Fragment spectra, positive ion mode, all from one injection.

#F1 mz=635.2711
{591.284 100; 635.271 48 "precursor"; 305.151 38 "C19H19N3O+•"; 287.138 26 "C16H19N2O3+"; 592.289 22; 450.210 18 "C23H32NO8+"; 306.154 16; 140.069 12 "C5H8N4O+•"; 409.197 12 "C20H29N2O7+"; 451.208 11 "C22H31N2O8+"; 476.187 11 "C31H26NO4+"; 632.277 11; 148.077 10; 633.306 10; 633.270 10; 632.761 9; 355.177 8; 374.214 8; 418.172 8; 313.118 8 "C17H17N2O4+"; 226.121 8 "C15H16NO+"; 519.235 8; 633.353 7; 166.058 7; 301.108 7; 227.114 7; 303.130 7 "C11H19N4O6+"; 543.318 6}
ID: C33H39N4O9+; most likely C33H38N4O9 as [M+H]+. No structure assigned. This scan alone may not settle the call. Retention time: 210 s.
Possible structures for C33H38N4O9 [M+H]+ (probability): CCC1=C(C(=O)O)C(=CC2=NC(=Cc3[nH]c(CC4NC(=O)C(C)=C4C(C)O)c(C)c3CCC(=O)O)C(CCC(=O)O)=C2C)NC1=O (in silico): 0.10; other: 0.90

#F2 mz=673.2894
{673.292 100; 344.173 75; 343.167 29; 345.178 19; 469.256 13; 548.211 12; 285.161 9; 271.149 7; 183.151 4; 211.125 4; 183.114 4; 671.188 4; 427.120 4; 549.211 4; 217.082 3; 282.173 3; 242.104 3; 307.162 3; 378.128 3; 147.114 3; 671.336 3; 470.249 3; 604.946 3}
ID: No confident match or formula. Retention time: 209 s.

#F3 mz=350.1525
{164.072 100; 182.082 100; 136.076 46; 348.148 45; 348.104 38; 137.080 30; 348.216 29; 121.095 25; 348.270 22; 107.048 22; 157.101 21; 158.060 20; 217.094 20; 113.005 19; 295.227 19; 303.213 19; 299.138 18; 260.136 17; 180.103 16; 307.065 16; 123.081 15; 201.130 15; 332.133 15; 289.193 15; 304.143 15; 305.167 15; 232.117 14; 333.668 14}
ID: Fragments with one fitting formula: 157.101 C12H13+, 136.076 C8H10NO+. Retention time: 231 s.

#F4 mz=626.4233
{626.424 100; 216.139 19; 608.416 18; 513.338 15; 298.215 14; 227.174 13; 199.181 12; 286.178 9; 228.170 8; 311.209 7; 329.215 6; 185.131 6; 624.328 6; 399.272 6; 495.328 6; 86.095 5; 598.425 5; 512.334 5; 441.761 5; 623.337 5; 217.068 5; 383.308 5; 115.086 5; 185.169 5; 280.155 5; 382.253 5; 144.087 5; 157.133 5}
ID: Precursor loses CO to 598.425. Fragments with one fitting formula: 115.086 C5H11N2O+. Retention time: 253 s.

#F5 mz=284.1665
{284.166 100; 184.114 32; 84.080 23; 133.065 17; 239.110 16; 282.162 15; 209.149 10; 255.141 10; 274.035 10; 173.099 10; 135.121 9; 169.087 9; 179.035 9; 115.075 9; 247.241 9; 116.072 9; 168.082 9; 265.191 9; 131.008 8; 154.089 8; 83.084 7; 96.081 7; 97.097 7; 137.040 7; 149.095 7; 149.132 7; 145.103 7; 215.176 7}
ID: Tentative composition C18H22NO2+. This scan alone may not settle the call. Retention time: 193 s.

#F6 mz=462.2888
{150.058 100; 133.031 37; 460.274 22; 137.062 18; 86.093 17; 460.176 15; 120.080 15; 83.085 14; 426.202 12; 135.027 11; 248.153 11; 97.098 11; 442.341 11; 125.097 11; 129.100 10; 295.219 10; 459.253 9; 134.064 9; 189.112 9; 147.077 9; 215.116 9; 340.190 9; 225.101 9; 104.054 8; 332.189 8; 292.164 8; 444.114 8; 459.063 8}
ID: Fragments with one fitting formula: 125.097 C8H13O+, 120.080 C8H10N+, 83.085 C6H11+. Retention time: 224 s.

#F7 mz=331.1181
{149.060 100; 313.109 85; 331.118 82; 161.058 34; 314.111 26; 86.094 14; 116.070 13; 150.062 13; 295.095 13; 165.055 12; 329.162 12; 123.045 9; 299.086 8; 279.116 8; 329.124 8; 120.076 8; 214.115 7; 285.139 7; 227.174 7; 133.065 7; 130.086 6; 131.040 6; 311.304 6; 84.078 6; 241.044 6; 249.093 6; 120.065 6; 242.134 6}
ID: Precursor loses 2 H2O to 295.095. Fragments with one fitting formula: 123.045 C7H7O2+, 120.065 C4H10NO3+, 116.070 C5H10NO2+. Retention time: 177 s.

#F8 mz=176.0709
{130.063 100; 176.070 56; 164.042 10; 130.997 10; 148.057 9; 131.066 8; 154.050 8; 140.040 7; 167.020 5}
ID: Ion formula C10H10NO2+; adduct and structure open. This scan alone may not settle the call. Retention time: 193 s.

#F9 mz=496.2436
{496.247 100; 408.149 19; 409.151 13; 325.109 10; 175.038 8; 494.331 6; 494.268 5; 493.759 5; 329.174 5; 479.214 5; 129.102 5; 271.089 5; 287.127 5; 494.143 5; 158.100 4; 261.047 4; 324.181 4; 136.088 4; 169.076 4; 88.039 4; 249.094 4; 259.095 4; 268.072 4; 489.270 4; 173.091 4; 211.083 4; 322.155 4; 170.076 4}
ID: Precursor loses NH3 to 479.214. Fragments with one fitting formula: 173.091 C7H13N2O3+, 129.102 C6H13N2O+, 88.039 C3H6NO2+. Retention time: 175 s.

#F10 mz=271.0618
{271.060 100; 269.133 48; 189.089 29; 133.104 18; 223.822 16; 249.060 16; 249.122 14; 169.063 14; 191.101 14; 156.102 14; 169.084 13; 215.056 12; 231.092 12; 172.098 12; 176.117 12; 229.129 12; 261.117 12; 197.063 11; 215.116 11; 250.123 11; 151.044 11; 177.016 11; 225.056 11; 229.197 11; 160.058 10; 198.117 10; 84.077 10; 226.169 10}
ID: Tentative composition C15H11O5+. This scan alone may not settle the call. Much of the strong signal is not assigned to this ion. Retention time: 205 s.

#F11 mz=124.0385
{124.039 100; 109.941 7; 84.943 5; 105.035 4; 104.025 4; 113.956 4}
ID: Likely inorganic or metal-containing ion. This scan alone may not settle the call. Retention time: 176 s.

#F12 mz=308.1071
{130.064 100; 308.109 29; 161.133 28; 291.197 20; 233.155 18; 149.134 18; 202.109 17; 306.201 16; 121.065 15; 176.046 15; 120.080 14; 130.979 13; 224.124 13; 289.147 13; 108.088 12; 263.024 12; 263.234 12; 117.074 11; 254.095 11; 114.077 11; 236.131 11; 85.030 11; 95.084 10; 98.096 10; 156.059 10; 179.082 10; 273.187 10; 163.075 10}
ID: Fragments with one fitting formula: 121.065 C8H9O+, 120.080 C8H10N+, 98.096 C6H12N+. Retention time: 214 s.

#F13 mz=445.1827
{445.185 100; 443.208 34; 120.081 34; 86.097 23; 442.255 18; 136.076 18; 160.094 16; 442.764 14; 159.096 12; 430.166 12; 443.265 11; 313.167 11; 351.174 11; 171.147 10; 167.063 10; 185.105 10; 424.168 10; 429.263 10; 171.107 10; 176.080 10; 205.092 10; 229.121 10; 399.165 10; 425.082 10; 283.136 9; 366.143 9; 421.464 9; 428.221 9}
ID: Fragments with one fitting formula: 120.081 C8H10N+, 86.097 C5H12N+. Retention time: 198 s.

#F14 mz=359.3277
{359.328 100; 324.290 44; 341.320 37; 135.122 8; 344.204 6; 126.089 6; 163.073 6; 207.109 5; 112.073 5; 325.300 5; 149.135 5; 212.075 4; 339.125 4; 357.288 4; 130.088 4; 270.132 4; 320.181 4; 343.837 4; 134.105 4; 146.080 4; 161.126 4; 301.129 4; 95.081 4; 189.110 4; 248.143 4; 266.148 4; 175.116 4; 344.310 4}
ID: Tentative composition C20H43N2O3+. This scan alone may not settle the call. Retention time: 317 s.

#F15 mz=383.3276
{365.317 100 "C22H41N2O2+ (H2O lost)"; 383.327 45 "precursor"; 348.292 40; 366.317 29; 349.291 17; 381.310 8; 381.267 7; 95.085 5 "C7H11+"; 330.277 5 "C22H36NO+ (2 H2O + NH3 lost)"; 381.231 5; 363.291 4; 81.068 4; 364.281 4; 347.283 4}
ID: C22H43N2O3+; most likely C22H42N2O3 as [M+H]+. No structure assigned. This scan alone may not settle the call. Retention time: 315 s.

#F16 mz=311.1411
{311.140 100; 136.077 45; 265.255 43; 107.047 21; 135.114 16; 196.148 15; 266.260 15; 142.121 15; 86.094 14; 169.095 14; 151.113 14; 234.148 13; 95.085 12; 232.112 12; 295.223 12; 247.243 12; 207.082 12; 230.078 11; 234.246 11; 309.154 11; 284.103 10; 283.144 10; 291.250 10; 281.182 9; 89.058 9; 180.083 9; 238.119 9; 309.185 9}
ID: Tentative composition C18H19N2O3+. This scan alone may not settle the call. Retention time: 181 s.

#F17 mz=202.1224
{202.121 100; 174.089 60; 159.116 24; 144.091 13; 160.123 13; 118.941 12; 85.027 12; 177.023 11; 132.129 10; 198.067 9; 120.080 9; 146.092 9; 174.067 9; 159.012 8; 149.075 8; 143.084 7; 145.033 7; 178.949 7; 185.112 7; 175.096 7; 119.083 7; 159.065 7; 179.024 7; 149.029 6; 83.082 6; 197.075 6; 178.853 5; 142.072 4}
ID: Tentative composition C13H16NO+. This spectrum alone may not be enough to confirm it. Retention time: 177 s.

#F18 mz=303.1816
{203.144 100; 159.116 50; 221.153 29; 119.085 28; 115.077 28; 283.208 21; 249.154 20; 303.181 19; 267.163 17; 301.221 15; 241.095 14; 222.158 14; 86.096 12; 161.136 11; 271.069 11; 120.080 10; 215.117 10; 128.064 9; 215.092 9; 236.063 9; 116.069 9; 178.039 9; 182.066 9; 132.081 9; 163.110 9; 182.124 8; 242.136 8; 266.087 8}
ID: Fragments with one fitting formula: 159.116 C12H15+, 132.081 C9H10N+, 120.080 C8H10N+, 119.085 C9H11+, 86.096 C5H12N+. Retention time: 177 s.

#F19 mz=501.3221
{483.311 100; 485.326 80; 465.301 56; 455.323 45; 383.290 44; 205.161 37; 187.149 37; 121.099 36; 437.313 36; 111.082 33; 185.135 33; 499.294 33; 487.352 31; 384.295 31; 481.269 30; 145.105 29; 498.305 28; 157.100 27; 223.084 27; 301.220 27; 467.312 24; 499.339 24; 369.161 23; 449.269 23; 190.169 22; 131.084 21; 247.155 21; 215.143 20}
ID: Ion formula C30H45O6+; adduct and structure open. Much of the strong signal is not assigned to this ion. Retention time: 335 s.

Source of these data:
Sample origin: Mus musculus
Acquired on: maXis
Study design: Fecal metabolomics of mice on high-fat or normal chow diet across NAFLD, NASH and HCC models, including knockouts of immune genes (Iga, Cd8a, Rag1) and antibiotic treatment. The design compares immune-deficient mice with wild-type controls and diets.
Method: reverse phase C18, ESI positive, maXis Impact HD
Treatment: normal chow diet
Antibiotics: none
Extract: ethanol-water (9:1)
Strain: C57Bl/6
Material: feces
Genotype: Iga knockout
Health: NASH, adenomas, no IgA
Time: 11 months
Data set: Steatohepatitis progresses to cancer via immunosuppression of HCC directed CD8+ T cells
